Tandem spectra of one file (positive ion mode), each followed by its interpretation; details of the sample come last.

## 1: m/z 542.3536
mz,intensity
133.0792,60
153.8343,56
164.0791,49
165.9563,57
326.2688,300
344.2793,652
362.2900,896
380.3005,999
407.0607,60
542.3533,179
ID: Likely formula C25H51NO11 ([M+H]+, ion C25H52NO11+). Observed at 8.0 min.

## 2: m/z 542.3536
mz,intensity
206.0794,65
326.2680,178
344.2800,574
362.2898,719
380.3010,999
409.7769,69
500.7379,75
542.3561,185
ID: Likely formula C25H51NO11 ([M+H]+, ion C25H52NO11+). Observed at 8.1 min.

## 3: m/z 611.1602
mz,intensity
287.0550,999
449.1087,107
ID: Composition C27H31O16+; not identified further. Observed at 8.1 min.

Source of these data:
Organism: Sorghum bicolor
MS platform: Orbitrap Fusion
Study design: Sorghum root metabolomics in response to colonization by arbuscular mycorrhizal fungi. Two sorghum accessions were inoculated with different mycorrhizal species or a mixture, and compared with non-inoculated roots.
Method: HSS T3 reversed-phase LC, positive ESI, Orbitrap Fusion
Material: root
Strain: accession PI29
Dataset: Sorghum Root Metabolomics
MassIVE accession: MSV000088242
